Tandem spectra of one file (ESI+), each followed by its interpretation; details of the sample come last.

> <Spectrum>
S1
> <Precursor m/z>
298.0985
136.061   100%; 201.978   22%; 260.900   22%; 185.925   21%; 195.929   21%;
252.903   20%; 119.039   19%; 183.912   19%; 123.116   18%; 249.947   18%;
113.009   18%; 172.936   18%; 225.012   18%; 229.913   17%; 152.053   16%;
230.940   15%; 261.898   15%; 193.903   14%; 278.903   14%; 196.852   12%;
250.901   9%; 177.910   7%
Ion formula C11H16N5O3S+; adduct and structure open. A better scan would help confirm this. Much of the strong signal is not assigned to this ion. It comes off at 2.5 min.

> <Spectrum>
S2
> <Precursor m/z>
512.3418
171.113   100% <C8H15N2O2+>; 284.197   57% <C14H26N3O3+>; 143.120   28% <C7H15N2O+>; 172.119   21% <C6H14N5O+>; 116.073   21%;
199.177   19%; 239.178   18% <C18H23+>; 229.153   17% <C11H21N2O3+>; 285.196   16%; 426.040   13%;
356.298   12%; 374.962   12%; 230.155   11% <C15H20NO+>; 450.270   11% <C22H36N5O5+ loss of C3H10O>; 184.144   11% <C9H18N3O+>;
266.183   11% <C9H24N5O4+>; 312.173   11%; 373.403   11%; 397.199   11%; 202.001   10%;
213.162   10%; 226.118   10% <C10H16N3O3+>; 339.161   10%; 341.011   10%; 173.116   10%;
380.190   10%; 425.937   10%; 364.018   9%; 172.024   9%; 174.045   9%;
306.140   9% <C10H20N5O6+>; 329.937   9%; 368.902   9%; 256.206   9% <C18H26N+>; 401.466   9%;
293.184   9%
Tentative composition C25H46N5O6+. A better scan would help confirm this. It comes off at 3.5 min.

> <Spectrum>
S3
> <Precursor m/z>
953.6088
488.297   100%; 489.303   20%; 953.603   19% <C52H86N2NaO12+ precursor>; 490.312   15%; 448.299   13%;
365.195   11%; 488.195   11%; 907.182   10%; 457.090   10%; 833.887   10%;
327.188   9%; 627.374   9%; 353.197   8%; 569.243   8% <C28H38N2NaO9+>; 512.292   8%;
645.786   8%; 484.302   7%; 526.301   7%; 652.215   7%; 597.330   7%;
492.407   7%; 483.208   7%; 752.337   7%; 953.615   7% <C52H86N2NaO12+ precursor>; 412.280   6%;
510.280   6%; 590.245   6%; 843.183   6%; 467.318   6%; 487.878   6%;
492.337   6%; 466.316   6%; 479.274   6%; 511.261   6%; 430.285   5%;
488.032   5%
Tentative composition C52H86N2NaO12+. It comes off at 4.7 min.

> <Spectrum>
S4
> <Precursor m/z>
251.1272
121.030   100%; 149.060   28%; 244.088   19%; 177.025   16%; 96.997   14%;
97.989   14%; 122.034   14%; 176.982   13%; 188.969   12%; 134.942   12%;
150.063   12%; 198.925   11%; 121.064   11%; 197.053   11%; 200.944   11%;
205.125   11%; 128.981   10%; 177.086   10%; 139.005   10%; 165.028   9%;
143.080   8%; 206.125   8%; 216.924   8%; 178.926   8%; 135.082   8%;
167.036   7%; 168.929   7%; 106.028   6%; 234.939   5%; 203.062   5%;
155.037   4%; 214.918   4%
Tentative composition C14H19O4+. Much of the strong signal is not assigned to this ion. It comes off at 4.8 min.

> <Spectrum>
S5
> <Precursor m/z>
574.3123
184.075   100%; 104.107   25% <C5H14NO+>; 403.018   18%; 410.875   15%; 452.938   15%;
148.094   15%; 129.058   14%; 301.122   14%; 376.115   14% <C15H23NO8P+>; 133.102   13% <C10H13+>;
212.161   13%; 184.944   12%; 349.166   12%; 429.093   12%; 157.103   12%;
256.904   12%; 335.170   12%; 296.166   12% <C19H22NO2+>; 96.086   11%; 395.091   11%;
471.295   11%; 557.312   11%; 216.142   11%; 448.213   11% <C20H35NO8P+>; 235.100   10%;
309.142   10%; 519.210   10%; 227.083   10% <C11H16O3P+>; 367.169   10% <C19H28O5P+>; 538.289   10% <C28H45NO7P+ loss of 2 H2O>;
558.327   10%; 319.188   10% <C19H27O4+>; 322.228   10%; 457.214   10% <C26H34O5P+>; 449.231   9% <C21H38O8P+>;
466.194   9%
Tentative composition C28H49NO9P+. It comes off at 5.3 min.
Ranked candidates for C28H50NO10P [M+H-H2O]+: 2-(prostaglandin H2)-glycero-3-phosphocholine, CCCCCC(O)C=CC1C2CC(OO2)C1CC=CCCCC(=O)OC(CO)COP(=O)([O-])OCC[N+](C)(C)C: 9% | 2-(prostaglandin E2)-glycero-3-phosphocholine, CCCCCC(O)C=CC1C(O)CC(=O)C1CC=CCCCC(=O)OC(CO)COP(=O)([O-])OCC[N+](C)(C)C: 8% | none of these: 83%

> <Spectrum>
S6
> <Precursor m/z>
612.2909
207.998   100% <C3H8NNaO6P+>; 120.965   47%; 525.263   43%; 409.270   32%; 507.236   30%;
129.105   22%; 514.560   22%; 125.094   21% <C6H14NaO+>; 445.329   21% <C26H46NaO4+>; 489.250   21%;
265.112   20%; 407.039   20%; 483.334   20%; 176.996   20%; 344.278   20% <C19H38NO4+>;
464.519   20%; 165.128   19% <C11H17O+>; 221.079   19%; 595.284   19%; 407.212   19%;
137.060   19% <C8H9O2+>; 387.289   19%; 237.142   18%; 276.178   18%; 283.113   18%;
325.150   18%; 123.076   18% <C6H12NaO+>; 181.123   18% <C11H17O2+>; 207.064   18%; 423.701   18%;
508.243   18%; 286.223   17%; 247.132   17%; 475.339   17% <C27H48NaO5+>; 512.846   17%;
369.176   16%
Tentative composition C28H48NNaO10P+. Another ion of the same compound would help confirm this. It comes off at 5.6 min.

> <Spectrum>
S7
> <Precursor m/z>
195.1026
121.029   100% <C7H5O2+ loss of C4H10O>; 95.049   35% <C6H7O+>; 107.051   15%; 104.900   13%; 138.956   13%;
150.074   12%; 116.931   11%; 81.064   6%
Likely formula C11H14O3 ([M+H]+, ion C11H15O3+). It comes off at 5.7 min.
Ranked candidates for C11H14O3 [M+H]+: Isobutyl salicylate, CC(C)COC(=O)c1ccccc1O: 13% | Butyl paraben, CCCCOC(=O)c1ccc(O)cc1: 7% | Butyl salicylate, CCCCOC(=O)c1ccccc1O: 4% | none of these: 76%

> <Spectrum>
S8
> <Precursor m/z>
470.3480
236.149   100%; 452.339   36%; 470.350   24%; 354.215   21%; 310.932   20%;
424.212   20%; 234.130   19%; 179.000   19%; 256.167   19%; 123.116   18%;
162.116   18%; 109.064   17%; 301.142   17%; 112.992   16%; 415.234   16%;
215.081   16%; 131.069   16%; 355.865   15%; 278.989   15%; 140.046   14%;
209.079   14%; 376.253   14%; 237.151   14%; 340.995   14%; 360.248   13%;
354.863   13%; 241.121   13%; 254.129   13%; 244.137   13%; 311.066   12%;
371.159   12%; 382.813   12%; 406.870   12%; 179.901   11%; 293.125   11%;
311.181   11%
Tentative composition C26H48NO6+. Much of the strong signal is not assigned to this ion. It comes off at 5.8 min.

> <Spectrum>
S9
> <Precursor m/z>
931.6522
466.329   100%; 467.327   14%; 226.183   13%; 625.291   11%; 295.310   10% <C19H39N2+>;
104.104   10%; 879.291   10%; 883.149   10%; 449.184   9%; 294.314   9% <C20H40N+>;
392.302   9% <C20H42NO6+>; 560.934   9%; 226.953   9%; 469.348   8%; 662.004   8%;
368.870   8%; 469.745   7%; 532.361   7% <C24H55NO9P+>; 511.219   7%; 621.346   7% <C27H59O11P2+>;
424.294   7%; 578.395   7%; 606.773   6%; 483.251   6%; 135.047   6%;
448.328   6%; 475.330   6%; 534.375   6%; 818.293   6%; 532.376   6% <C28H55NO6P+>;
670.227   6%; 533.396   6%; 593.827   6%; 539.406   6%; 793.222   6%;
511.291   5%
Likely the lipid LPE O-18:1 (C23H48NO6P, [2M+H]+). Another ion of the same compound would help confirm this. It comes off at 6.9 min.

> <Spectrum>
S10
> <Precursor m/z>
624.4266
184.074   100%; 185.078   15%; 505.346   10%; 522.267   9%; 276.912   9%;
197.083   9%; 303.198   9% <C19H27O3+>; 518.368   9%; 563.284   9%; 424.217   9%;
337.199   8%; 371.206   8%; 427.194   8%; 216.921   8%; 296.132   8%;
401.274   8%; 184.122   8%; 510.303   8%; 511.281   8%; 224.095   8%;
252.024   8% <C7H11NO7P+>; 408.325   8% <C21H47NO4P+>; 166.063   7% <C5H13NO3P+>; 365.914   7%; 120.096   7%;
351.162   7%; 477.085   7%; 323.956   7%; 345.923   7%; 382.148   7%;
455.266   7%; 201.972   7%; 250.104   7%; 310.150   7%; 504.287   7%;
560.440   7%
Tentative composition C31H63NO9P+. Another ion of the same compound would help confirm this. It comes off at 7.0 min.

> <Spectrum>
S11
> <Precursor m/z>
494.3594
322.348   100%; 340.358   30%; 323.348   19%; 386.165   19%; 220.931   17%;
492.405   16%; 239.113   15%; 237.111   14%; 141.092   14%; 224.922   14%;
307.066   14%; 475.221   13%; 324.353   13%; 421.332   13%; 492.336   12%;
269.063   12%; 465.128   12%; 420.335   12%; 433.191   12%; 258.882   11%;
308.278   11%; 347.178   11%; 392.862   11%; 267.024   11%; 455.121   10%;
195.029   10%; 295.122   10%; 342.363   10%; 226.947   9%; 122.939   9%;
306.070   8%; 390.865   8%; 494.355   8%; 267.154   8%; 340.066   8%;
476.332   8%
Ion formula C25H53NO6P+; adduct and structure open. A better scan would help confirm this. It comes off at 7.6 min.

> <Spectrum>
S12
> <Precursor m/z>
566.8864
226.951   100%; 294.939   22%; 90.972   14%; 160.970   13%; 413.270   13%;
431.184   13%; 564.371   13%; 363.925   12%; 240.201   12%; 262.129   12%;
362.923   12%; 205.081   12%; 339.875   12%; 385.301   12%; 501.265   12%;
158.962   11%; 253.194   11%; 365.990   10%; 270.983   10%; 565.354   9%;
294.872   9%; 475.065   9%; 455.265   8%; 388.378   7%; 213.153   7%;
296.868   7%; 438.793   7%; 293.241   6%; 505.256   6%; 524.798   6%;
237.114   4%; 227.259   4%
Likely inorganic or metal-containing ion. A better scan would help confirm this. It comes off at 8.8 min.

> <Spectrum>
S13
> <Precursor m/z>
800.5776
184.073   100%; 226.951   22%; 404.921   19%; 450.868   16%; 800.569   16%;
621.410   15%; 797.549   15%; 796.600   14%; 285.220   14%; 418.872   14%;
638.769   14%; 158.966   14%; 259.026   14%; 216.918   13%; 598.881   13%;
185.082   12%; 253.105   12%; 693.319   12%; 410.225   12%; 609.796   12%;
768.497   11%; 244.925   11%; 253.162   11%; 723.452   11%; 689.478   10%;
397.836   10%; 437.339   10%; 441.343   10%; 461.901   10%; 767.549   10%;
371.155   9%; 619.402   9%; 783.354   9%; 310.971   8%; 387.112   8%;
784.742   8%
Tentative composition C44H83NO9P+. A better scan would help confirm this. It comes off at 8.8 min.

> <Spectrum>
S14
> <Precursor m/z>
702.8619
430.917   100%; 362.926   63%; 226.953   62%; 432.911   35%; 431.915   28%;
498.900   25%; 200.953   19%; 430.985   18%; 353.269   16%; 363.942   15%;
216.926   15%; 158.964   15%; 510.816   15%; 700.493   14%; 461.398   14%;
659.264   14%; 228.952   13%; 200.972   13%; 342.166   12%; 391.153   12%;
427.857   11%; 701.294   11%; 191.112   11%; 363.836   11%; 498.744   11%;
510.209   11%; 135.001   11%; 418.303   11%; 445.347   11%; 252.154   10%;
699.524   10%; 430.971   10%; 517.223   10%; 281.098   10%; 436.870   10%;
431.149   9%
Likely salt cluster ion: C7H14O21P2Na9+. A better scan would help confirm this. It comes off at 9.7 min.

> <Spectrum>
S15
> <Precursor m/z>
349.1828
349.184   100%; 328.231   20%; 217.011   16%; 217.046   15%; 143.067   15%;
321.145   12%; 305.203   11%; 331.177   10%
Tentative composition C18H23F2N4O+. It comes off at 11.3 min.

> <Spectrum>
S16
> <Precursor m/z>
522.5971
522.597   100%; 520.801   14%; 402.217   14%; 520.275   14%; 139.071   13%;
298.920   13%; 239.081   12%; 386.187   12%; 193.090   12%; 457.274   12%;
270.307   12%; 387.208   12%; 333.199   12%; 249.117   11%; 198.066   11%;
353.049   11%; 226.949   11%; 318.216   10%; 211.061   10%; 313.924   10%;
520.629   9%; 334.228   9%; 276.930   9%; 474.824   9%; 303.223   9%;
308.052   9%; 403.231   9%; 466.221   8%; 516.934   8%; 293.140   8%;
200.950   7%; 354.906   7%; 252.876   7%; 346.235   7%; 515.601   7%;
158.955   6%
Tentative composition C36H76N+. A better scan would help confirm this. Much of the strong signal is not assigned to this ion. It comes off at 12.1 min.

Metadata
Sample origin: Acropora yongei
MS platform: maXis
Sample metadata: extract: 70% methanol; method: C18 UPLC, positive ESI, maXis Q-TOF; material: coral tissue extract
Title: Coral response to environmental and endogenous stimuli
